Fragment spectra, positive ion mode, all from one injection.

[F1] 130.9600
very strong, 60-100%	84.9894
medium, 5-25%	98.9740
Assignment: Reads as inorganic or metal-containing ion. This scan alone may not settle the call. Estimated probability 0.78. Retention 1.6 min.

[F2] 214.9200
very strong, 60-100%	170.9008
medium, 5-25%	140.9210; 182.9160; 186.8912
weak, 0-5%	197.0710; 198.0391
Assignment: Reads as inorganic or metal-containing ion. This scan alone may not settle the call. Estimated probability 0.78. Retention 1.6 min.

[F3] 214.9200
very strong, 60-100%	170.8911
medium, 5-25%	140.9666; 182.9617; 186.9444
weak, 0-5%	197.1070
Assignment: Reads as inorganic or metal-containing ion. This scan alone may not settle the call. Estimated probability 0.78. Retention 1.6 min.

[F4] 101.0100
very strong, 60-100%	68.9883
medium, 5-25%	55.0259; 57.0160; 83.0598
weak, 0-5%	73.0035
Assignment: Reads as inorganic or metal-containing ion. This scan alone may not settle the call. Estimated probability 0.78. Retention 1.5 min.

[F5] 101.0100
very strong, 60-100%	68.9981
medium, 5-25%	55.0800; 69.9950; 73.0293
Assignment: Reads as inorganic or metal-containing ion. This scan alone may not settle the call. Estimated probability 0.78. Retention 1.6 min.

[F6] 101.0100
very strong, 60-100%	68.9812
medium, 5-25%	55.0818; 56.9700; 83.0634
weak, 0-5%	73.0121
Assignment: Reads as inorganic or metal-containing ion. This scan alone may not settle the call. Estimated probability 0.78. Retention 1.5 min.

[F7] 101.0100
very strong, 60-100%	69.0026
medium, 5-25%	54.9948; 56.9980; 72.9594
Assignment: Reads as inorganic or metal-containing ion. This scan alone may not settle the call. Estimated probability 0.78. Retention 1.5 min.

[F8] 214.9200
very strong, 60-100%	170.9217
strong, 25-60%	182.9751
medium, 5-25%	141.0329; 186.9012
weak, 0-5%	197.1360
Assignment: Reads as inorganic or metal-containing ion. This scan alone may not settle the call. Estimated probability 0.78. Retention 1.6 min.

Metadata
Instrument: LTQ Orbitrap Velos (Thermo Scientific)
Preparation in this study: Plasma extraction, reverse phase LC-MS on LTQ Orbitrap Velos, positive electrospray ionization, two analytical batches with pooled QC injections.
Run type: pooled QC
Data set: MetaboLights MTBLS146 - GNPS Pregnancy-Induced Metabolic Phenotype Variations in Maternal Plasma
